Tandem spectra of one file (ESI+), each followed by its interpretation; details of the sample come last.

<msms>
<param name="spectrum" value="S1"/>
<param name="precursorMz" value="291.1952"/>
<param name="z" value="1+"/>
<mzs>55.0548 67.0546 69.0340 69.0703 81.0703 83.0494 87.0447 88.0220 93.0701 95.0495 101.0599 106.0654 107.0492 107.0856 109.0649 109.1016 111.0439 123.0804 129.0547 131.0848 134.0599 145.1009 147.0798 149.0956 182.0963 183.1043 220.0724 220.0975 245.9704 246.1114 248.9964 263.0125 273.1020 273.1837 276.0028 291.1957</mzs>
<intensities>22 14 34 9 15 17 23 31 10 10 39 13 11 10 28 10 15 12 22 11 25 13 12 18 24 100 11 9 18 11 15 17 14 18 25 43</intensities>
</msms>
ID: Ion formula probably C18H27O3+. Eluted at 5.0 min.

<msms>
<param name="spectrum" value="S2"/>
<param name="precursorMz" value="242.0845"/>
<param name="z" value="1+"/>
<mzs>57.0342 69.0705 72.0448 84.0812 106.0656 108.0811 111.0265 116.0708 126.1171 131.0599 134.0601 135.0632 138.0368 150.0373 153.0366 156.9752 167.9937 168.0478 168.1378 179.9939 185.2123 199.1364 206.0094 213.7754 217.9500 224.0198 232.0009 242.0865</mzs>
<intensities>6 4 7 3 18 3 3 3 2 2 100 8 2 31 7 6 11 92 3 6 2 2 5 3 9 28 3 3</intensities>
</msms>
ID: Ion formula probably C11H16NO3S+. (p = 0.59). Eluted at 5.0 min.
Ranked candidates for C11H15NO3S [M+H]+: CCC(=O)OCc1c(CS)cnc(C)c1O (in silico): 8%; Methoxycarboxylic acid 42, COC(CC(=O)O)C(C)=Cc1csc(C)n1: 3%; none of these: 89%
Fragment ions: 57.0342 C3H5O+; 69.0705 C5H9+; 72.0448 C3H6NO+; 106.0656 C7H8N+; 134.0601 C8H8NO+; 150.0373 C8H8NS+; 153.0366 C8H9OS+; 168.0478 C8H10NOS+; 242.0865 C11H16NO3S+ (precursor)

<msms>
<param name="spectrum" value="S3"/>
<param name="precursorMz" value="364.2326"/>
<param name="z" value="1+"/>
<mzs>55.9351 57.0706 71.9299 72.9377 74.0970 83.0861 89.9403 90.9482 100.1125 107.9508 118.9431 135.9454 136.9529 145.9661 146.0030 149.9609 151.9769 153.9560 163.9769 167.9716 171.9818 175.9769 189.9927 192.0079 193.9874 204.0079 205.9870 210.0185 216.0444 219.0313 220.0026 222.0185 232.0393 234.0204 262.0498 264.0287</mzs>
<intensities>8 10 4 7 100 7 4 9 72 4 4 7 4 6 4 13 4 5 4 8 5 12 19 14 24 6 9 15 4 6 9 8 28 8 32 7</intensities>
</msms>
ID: By mass alone: 100.1125 C6H14N+, 83.0861 C6H11+, 74.0970 C4H12N+. No formula scored well. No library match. Eluted at 5.0 min.

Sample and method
Mass spectrometer: Q Exactive HF
Preparation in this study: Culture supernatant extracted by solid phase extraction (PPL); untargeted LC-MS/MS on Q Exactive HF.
Extract: solid phase extraction (PPL)
Material: culture supernatant
Project: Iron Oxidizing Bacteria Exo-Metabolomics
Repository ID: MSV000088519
